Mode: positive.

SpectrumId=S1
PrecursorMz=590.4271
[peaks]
85.1002 [8%] "C6H13+"
87.0425 [5%]
89.0588 [22%]
111.1170 [2%] "C8H15+"
121.0652 [10%] "C8H9O+"
127.1462 [2%]
133.0852 [22%]
134.0852 [3%]
135.0822 [3%]
147.0782 [5%]
149.0954 [3%] "C10H13O+"
149.1330 [2%] "C11H17+"
163.1110 [4%] "C11H15O+"
165.0885 [8%]
166.0894 [2%]
175.0966 [3%] "C8H15O4+"
177.1129 [8%]
191.1040 [2%]
209.1180 [3%] "C12H17O3+"
210.1227 [2%]
211.1330 [2%] "C12H19O3+"
221.1424 [3%]
243.1598 [2%] "C13H23O4+"
247.2058 [22%] "C17H27O+"
248.2125 [5%] "C17H28O+•"
291.2310 [21%] "C19H31O2+"
292.2279 [3%] "C18H30NO2+"
323.2615 [2%]
447.2592 [6%] "C22H39O9+"
485.3377 [2%]
573.3989 [30%] "C31H57O9+ (NH3 lost)"
574.3984 [12%]
587.4379 [2%]
588.3677 [3%]
588.4187 [4%]
590.4257 [100%]
-> [M+NH4]+ of C31H56O9; a weak lead is CCCCCCCCCc1ccc(OCCOCCOCCOCCOCCOCCOCCOCCO)cc1 or something close to it. RT = 6.4 min.
Candidates for C31H56O9 [M+NH4]+, with the chance of each: CCCCCCC(C)(C)c1ccc(OCCOCCOCCOCCOCCOCCOCCOCCO)cc1 (19%); CCCCCCCCCc1ccc(OCCOCCOCCOCCOCCOCCOCCOCCO)cc1 (18%); not listed (63%)

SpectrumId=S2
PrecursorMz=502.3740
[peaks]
85.1031 [3%]
87.0415 [6%]
89.0582 [29%]
93.0693 [4%]
103.0380 [4%] "C4H7O3+"
121.0650 [36%] "C8H9O+"
122.0658 [5%]
127.1468 [3%]
133.0857 [33%]
147.0822 [8%]
149.0965 [3%]
165.0909 [20%] "C10H13O2+"
166.0962 [4%]
177.1071 [5%]
209.1159 [7%] "C12H17O3+"
221.1420 [6%]
247.2070 [18%]
248.2106 [9%]
253.1479 [6%]
265.1685 [3%]
291.2322 [17%]
292.2363 [3%]
315.1737 [3%]
335.2565 [6%]
359.2074 [38%] "C18H31O7+"
360.2157 [6%]
373.1806 [3%]
449.2575 [5%]
485.2882 [4%]
485.3486 [100%] "C27H49O7+ (NH3 lost)"
486.3527 [23%]
487.3537 [5%]
496.3062 [3%]
496.8099 [3%]
500.3214 [6%]
502.3754 [66%] "precursor"
-> Likely formula C27H48O7 ([M+NH4]+, ion C27H52NO7+). RT = 6.4 min.
Candidates for C27H48O7 [M+NH4]+, with the chance of each: CCCCCCC(C)(C)c1ccc(OCCOCCOCCOCCOCCOCCO)cc1 (50%); not listed (50%)

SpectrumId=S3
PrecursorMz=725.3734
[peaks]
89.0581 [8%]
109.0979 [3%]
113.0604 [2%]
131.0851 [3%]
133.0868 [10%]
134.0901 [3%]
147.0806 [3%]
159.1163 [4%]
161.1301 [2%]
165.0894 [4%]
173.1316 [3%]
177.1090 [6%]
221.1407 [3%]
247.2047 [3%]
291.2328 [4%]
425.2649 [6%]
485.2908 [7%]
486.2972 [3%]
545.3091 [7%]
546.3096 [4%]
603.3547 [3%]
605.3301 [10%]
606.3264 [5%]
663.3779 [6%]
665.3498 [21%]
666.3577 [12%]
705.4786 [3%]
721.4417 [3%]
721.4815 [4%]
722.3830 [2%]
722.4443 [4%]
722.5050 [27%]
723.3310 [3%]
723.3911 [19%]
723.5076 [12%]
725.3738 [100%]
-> Best ion formula, uncertain: C35H58NaO14+. A better scan would help confirm this. RT = 6.4 min

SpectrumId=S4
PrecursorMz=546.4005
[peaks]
85.1002 [7%] "C6H13+"
87.0437 [6%] "C4H7O2+"
89.0593 [32%]
107.0827 [3%]
109.0998 [4%]
119.0872 [3%]
121.0644 [13%] "C8H9O+"
121.0984 [7%]
123.1168 [4%] "C9H15+"
133.0866 [25%]
135.1151 [6%]
147.1147 [3%]
149.1324 [6%] "C11H17+"
151.1452 [4%]
165.0891 [6%]
177.1129 [14%]
209.1183 [8%] "C15H15N+•"
221.1358 [4%]
231.2100 [27%] "C17H27+"
239.1444 [4%]
247.2052 [26%] "C17H27O+"
248.2080 [5%]
291.2325 [27%] "C19H31O2+"
292.2323 [6%]
351.2570 [5%]
403.2331 [9%] "C20H35O8+"
404.2395 [6%]
409.2867 [7%]
411.2743 [12%]
469.3267 [3%]
471.2951 [29%]
529.3720 [66%] "C29H53O8+ (NH3 lost)"
530.3789 [21%]
543.3304 [3%]
544.3510 [6%]
546.4008 [100%] "precursor"
-> [M+NH4]+ of C29H52O8; a weak lead is CCCCCCCCCc1ccc(OCCOCCOCCOCCOCCOCCOCCO)cc1 or something close to it. RT = 6.4 min.
Candidates for C29H52O8 [M+NH4]+, with the chance of each: CCCCCCC(C)(C)c1ccc(OCCOCCOCCOCCOCCOCCOCCO)cc1 (21%); CCCCCCCCCc1ccc(OCCOCCOCCOCCOCCOCCOCCO)cc1 (12%); not listed (67%)

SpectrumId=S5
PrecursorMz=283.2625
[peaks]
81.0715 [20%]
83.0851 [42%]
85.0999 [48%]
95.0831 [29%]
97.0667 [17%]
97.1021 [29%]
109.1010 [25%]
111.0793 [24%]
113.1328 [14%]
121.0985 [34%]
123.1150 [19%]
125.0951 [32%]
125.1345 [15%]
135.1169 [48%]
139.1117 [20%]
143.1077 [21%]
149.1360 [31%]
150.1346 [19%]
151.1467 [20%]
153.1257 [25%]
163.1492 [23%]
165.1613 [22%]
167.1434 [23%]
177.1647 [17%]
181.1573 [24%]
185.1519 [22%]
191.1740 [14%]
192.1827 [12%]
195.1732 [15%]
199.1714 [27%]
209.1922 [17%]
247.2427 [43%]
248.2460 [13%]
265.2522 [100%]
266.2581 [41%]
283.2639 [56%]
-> Composition C18H35O2+; not identified further. RT = 6.5 min

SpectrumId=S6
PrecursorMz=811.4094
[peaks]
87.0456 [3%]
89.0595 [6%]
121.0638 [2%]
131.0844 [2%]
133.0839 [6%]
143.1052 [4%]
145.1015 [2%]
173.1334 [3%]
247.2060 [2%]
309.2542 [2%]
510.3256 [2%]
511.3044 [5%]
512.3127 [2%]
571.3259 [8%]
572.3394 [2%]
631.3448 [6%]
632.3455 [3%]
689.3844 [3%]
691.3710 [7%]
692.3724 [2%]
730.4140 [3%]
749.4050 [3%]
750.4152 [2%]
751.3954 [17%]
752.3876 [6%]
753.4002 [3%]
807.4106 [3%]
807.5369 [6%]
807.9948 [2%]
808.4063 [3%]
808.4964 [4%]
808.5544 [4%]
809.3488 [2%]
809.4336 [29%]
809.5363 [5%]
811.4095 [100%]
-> Best ion formula, uncertain: C39H64NaO16+. A better scan would help confirm this. RT = 6.5 min

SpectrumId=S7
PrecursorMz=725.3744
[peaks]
89.0592 [5%] "C4H9O2+"
119.0799 [2%]
133.0846 [6%]
145.0995 [2%]
149.1292 [3%]
159.1141 [2%]
167.0962 [3%]
171.1147 [2%]
173.1384 [2%]
177.1128 [4%]
199.1454 [4%]
247.2115 [3%]
248.2137 [2%]
253.2139 [3%] "C14H30NaO2+"
283.2365 [3%]
291.2315 [2%] "C19H31O2+"
309.2764 [2%]
423.2824 [2%]
425.2703 [9%]
483.3051 [4%] "C28H44NaO5+"
485.2865 [11%] "C27H42NaO6+"
543.3248 [4%] "C30H48NaO7+"
545.2593 [4%] "C26H41O12+"
545.3158 [9%] "C24H49O13+"
546.3054 [3%]
603.3448 [6%]
605.3262 [17%] "C31H50NaO10+"
606.3309 [4%]
663.3798 [8%]
665.3507 [22%]
666.3629 [12%] "C35H54O12+•"
722.4252 [5%]
722.5071 [8%]
723.3945 [36%]
723.5197 [4%]
725.3735 [100%] "precursor"
-> Best ion formula, uncertain: C35H58NaO14+. A better scan would help confirm this. RT = 6.5 min

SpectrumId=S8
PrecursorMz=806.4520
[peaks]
135.1158 [36%] "C10H15+"
145.1007 [32%] "C11H13+"
147.1193 [38%]
157.1015 [44%] "C12H13+"
159.1167 [36%] "C12H15+"
171.1139 [52%]
173.1314 [42%] "C13H17+"
177.1107 [35%]
187.1475 [41%] "C14H19+"
225.1640 [37%] "C17H21+"
227.1803 [34%] "C17H23+"
267.2127 [41%]
309.1915 [34%] "C14H29O7+"
309.2553 [100%] "C23H33+"
369.2812 [65%]
429.2983 [41%] "C27H41O4+"
451.2891 [54%] "C22H43O9+"
489.3214 [71%] "C29H45O6+"
511.3044 [56%]
569.3615 [35%]
571.3273 [82%]
631.3434 [68%]
669.3895 [39%]
670.3881 [38%] "C35H58O12+•"
691.3677 [67%] "C37H55O12+"
729.4022 [76%] "C37H61O14+ (C2H7NO2 lost)"
749.4184 [59%] "C36H63NO15+•"
751.4008 [84%] "C35H61NO16+•"
802.5939 [40%]
803.0333 [34%]
803.4857 [37%]
803.5332 [49%]
803.5737 [36%]
804.0345 [37%]
804.5067 [53%]
806.4449 [99%] "precursor"
-> Best ion formula, uncertain: C39H68NO16+. RT = 6.5 min

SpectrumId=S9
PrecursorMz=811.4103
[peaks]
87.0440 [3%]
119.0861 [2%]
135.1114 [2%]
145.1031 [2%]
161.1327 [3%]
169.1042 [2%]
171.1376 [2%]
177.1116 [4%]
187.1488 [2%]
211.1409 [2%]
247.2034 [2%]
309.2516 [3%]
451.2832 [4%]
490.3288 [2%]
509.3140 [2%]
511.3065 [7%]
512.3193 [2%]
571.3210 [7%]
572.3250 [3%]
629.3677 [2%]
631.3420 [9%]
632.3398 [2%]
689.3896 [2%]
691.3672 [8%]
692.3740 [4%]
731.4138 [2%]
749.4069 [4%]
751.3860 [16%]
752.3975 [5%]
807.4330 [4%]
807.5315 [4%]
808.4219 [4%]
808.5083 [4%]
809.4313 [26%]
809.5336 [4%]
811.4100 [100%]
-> Best ion formula, uncertain: C41H63O16+. A better scan would help confirm this. RT = 6.5 min

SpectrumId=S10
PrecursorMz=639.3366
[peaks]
85.1013 [4%] "C6H13+"
87.0460 [2%]
89.0574 [2%]
131.0704 [3%] "C6H11O3+"
131.0867 [4%]
133.0882 [5%]
135.0823 [2%]
147.1133 [3%]
148.1181 [2%]
166.8290 [2%]
175.1471 [2%] "C13H19+"
199.1266 [3%]
199.1714 [3%]
227.2001 [7%] "C14H27O2+"
253.2151 [5%] "C16H29O2+"
257.2270 [6%] "C19H29+"
258.2326 [3%]
292.2278 [2%]
323.2784 [2%]
339.2269 [2%] "C21H32NaO2+"
399.2553 [7%]
437.3004 [2%] "C27H42NaO3+"
457.2929 [6%]
459.2691 [7%] "C25H40NaO6+"
460.2761 [4%] "C25H41NaO6+•"
517.3132 [7%]
519.2914 [15%]
577.3401 [6%]
578.3260 [3%]
579.3121 [18%] "C29H48NaO10+ (C2H4O2 lost)"
580.3214 [10%]
635.4316 [2%]
635.8917 [2%]
636.4566 [3%]
637.3553 [27%]
639.3365 [100%] "precursor"
-> Best ion formula, uncertain: C31H52NaO12+. A better scan would help confirm this. RT = 6.5 min

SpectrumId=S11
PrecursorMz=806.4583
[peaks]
117.0690 [30%] "C9H9+"
131.0853 [35%] "C10H11+"
143.0859 [28%] "C11H11+"
143.1069 [22%] "C8H15O2+"
157.0992 [28%]
159.1165 [26%] "C12H15+"
189.1659 [22%]
199.1470 [28%] "C15H19+"
201.1645 [21%] "C15H21+"
227.1764 [26%]
227.2029 [24%]
239.1831 [33%]
241.2151 [38%] "C15H29O2+"
253.1971 [21%]
309.2593 [100%]
369.2800 [55%] "C25H37O2+"
427.3152 [30%]
489.3233 [25%]
490.3294 [28%] "C29H46O6+•"
511.2983 [28%]
549.3391 [36%] "C31H49O8+"
571.3246 [67%]
609.3691 [27%]
629.3567 [21%]
669.3852 [46%] "C35H57O12+"
689.3843 [29%] "C38H57O11+"
691.3651 [57%] "C37H55O12+"
729.4082 [46%] "C37H61O14+ (C2H7NO2 lost)"
730.4026 [25%] "C36H60NO14+ (C3H8O2 lost)"
749.4126 [63%]
751.3942 [80%] "C35H61NO16+•"
803.4903 [34%]
803.5472 [23%]
804.4821 [45%]
804.5678 [30%]
806.4600 [97%] "precursor"
-> Best ion formula, uncertain: C39H68NO16+. A better scan would help confirm this. RT = 6.5 min

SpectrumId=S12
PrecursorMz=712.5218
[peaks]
85.1009 [5%] "C6H13+"
87.0440 [4%]
89.0577 [16%]
100.9814 [4%]
119.0907 [4%]
131.0695 [9%] "C6H11O3+"
133.0845 [18%]
147.0815 [5%]
147.1168 [4%] "C11H15+"
157.1252 [4%]
171.1420 [5%]
177.1123 [8%]
183.1271 [6%]
199.1660 [5%]
227.1999 [4%]
247.2052 [5%] "C17H27O+"
291.2344 [4%]
309.2784 [8%] "C20H37O2+"
310.2813 [5%]
323.2598 [10%] "C23H33N+•"
325.2747 [100%] "C20H37O3+"
326.2748 [19%]
412.7496 [4%]
434.3055 [4%]
529.2728 [4%]
543.0709 [4%]
655.3839 [6%]
695.4944 [14%] "C36H71O12+ (NH3 lost)"
709.3494 [12%]
709.4600 [5%]
709.9554 [9%]
710.3615 [6%]
710.4664 [8%]
710.5149 [10%]
710.9725 [6%]
712.5229 [44%] "precursor"
-> Best ion formula, uncertain: C36H74NO12+. A better scan would help confirm this. RT = 6.5 min

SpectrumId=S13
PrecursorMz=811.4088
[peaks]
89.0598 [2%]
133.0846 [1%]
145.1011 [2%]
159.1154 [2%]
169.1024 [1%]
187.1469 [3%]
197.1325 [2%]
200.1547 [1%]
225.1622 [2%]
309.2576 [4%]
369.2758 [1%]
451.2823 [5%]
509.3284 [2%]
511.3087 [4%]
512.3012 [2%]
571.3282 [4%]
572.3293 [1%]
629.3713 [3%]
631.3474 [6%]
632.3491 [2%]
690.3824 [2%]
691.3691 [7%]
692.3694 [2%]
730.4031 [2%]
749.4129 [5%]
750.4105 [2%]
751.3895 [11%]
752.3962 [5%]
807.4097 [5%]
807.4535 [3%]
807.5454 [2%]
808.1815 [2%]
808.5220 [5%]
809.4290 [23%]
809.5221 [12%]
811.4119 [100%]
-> Best ion formula, uncertain: C39H64NaO16+. A better scan would help confirm this. RT = 6.5 min

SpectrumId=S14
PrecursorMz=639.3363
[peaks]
89.0603 [3%] "C4H9O2+"
119.0877 [3%]
131.0858 [2%] "C10H11+"
133.0857 [5%]
135.1161 [2%] "C10H15+"
147.1160 [2%] "C11H15+"
159.1145 [2%]
175.1480 [2%] "C13H19+"
177.1127 [2%]
215.1756 [3%]
227.2042 [5%]
229.1913 [2%]
242.2855 [2%]
253.2108 [3%]
257.2235 [5%]
258.2354 [2%]
283.2512 [2%]
317.2494 [3%]
325.2710 [2%]
339.2268 [2%] "C21H32NaO2+"
399.2587 [5%] "C18H39O9+"
403.2798 [2%] "C23H40NaO4+"
457.2929 [3%]
459.2738 [8%]
460.2777 [2%]
517.3202 [4%] "C23H49O12+"
519.2929 [10%]
520.2949 [7%]
577.3363 [6%] "C30H50NaO9+ (CH2O3 lost)"
579.3135 [24%] "C29H48NaO10+ (C2H4O2 lost)"
580.3156 [7%]
581.3182 [2%]
623.4370 [2%]
632.8969 [2%]
637.3580 [20%]
639.3365 [100%] "precursor"
-> Best ion formula, uncertain: C31H52NaO12+. A better scan would help confirm this. RT = 6.5 min

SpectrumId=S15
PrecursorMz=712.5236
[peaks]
87.0426 [9%]
89.0588 [12%] "C4H9O2+"
127.1116 [4%] "C8H15O+"
129.0671 [5%]
133.0864 [19%]
143.0836 [6%]
147.0784 [5%]
163.1463 [4%]
165.0902 [5%] "C10H13O2+"
177.1128 [9%]
199.1294 [4%]
199.1720 [7%]
203.1266 [5%] "C10H19O4+"
227.1751 [6%]
227.1995 [9%] "C14H27O2+"
291.2325 [5%] "C19H31O2+"
309.1901 [5%] "C14H29O7+"
309.2763 [11%] "C20H37O2+"
325.2744 [100%] "C20H37O3+"
326.2791 [16%]
327.2855 [6%]
335.2690 [5%]
356.2666 [6%]
527.3048 [5%] "C24H47O12+"
535.2725 [5%]
590.3036 [6%]
595.3265 [6%]
646.7043 [4%]
695.5029 [12%]
696.5095 [6%]
709.3430 [12%]
709.3717 [10%]
709.9643 [13%]
710.3922 [12%]
710.4424 [13%]
712.5209 [56%] "precursor"
-> Best ion formula, uncertain: C36H74NO12+. A better scan would help confirm this. RT = 6.5 min

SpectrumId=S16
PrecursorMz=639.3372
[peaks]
81.0696 [2%] "C6H9+"
89.0591 [4%] "C4H9O2+"
109.1029 [3%]
119.0878 [5%]
123.1159 [2%] "C9H15+"
124.0814 [2%]
131.0751 [3%]
133.0877 [11%]
135.1182 [3%]
173.1302 [2%]
175.1481 [3%] "C13H19+"
177.1131 [4%]
187.1464 [5%]
229.1957 [2%] "C17H25+"
248.2070 [3%]
257.2262 [7%] "C19H29+"
283.2431 [2%] "C21H31+"
325.2742 [4%] "C20H37O3+"
339.2288 [3%] "C21H32NaO2+"
399.2517 [4%] "C23H36NaO4+"
401.2525 [2%]
457.2865 [3%]
459.2703 [6%] "C25H40NaO6+"
461.2757 [3%] "C23H41O9+"
517.3133 [5%]
519.2916 [17%]
520.2994 [13%]
521.2988 [3%]
577.3303 [6%] "C30H50NaO9+ (CH2O3 lost)"
578.3360 [3%]
579.3149 [25%]
580.3201 [9%]
636.4052 [2%]
637.3549 [19%]
637.4186 [2%]
639.3360 [100%] "precursor"
-> Best ion formula, uncertain: C31H52NaO12+. A better scan would help confirm this. RT = 6.5 min

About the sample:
Source: Homo sapiens
Instrument: maXis
Preparation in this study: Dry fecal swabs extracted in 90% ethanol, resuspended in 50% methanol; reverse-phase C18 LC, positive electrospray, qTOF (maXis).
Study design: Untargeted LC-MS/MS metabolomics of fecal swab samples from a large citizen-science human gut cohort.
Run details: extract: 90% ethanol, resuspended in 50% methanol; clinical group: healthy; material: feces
Title: AmericanGut3K dataset
